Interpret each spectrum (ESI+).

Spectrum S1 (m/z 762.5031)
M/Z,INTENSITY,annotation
184.0732,1.000,
164.0085,0.157,C2H8NNaO4P+
621.4850,0.130,C39H66NaO4+ (loss of C2H8NO4P)
762.5029,0.127,C41H74NNaO8P+ (precursor)
185.0760,0.081,
719.4607,0.079,C39H69NaO8P+ (loss of C2H5N)
599.5051,0.077,C39H67O4+ (loss of C2H7NNaO4P)
120.9662,0.058,
622.4883,0.048,
600.5076,0.040,
760.5854,0.032,
What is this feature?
Best ion formula, uncertain: C41H74NNaO8P+. (p = 0.74). RT 649 s.

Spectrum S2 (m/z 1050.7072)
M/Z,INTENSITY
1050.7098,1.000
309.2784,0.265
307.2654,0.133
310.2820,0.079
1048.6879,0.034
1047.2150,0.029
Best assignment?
Best ion formula, uncertain: C54H96N7O13+. RT 721 s.

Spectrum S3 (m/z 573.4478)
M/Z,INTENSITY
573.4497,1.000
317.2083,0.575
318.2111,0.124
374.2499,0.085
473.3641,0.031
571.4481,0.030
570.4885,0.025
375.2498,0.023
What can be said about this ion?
Candidate ion formulas, none certain: C31H61N2O7+ 0.13. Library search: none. RT 654 s.

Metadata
Source given for the study: food metagenome
Instrument: maXis
Study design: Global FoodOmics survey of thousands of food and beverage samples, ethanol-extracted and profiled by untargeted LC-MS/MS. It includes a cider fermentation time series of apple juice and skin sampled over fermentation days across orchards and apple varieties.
Run details: material: food; extract: ethanol-water; method: C18 reverse phase, positive ESI, maXis Impact HD
Dataset: GFOP - Food - Plate1-26;28
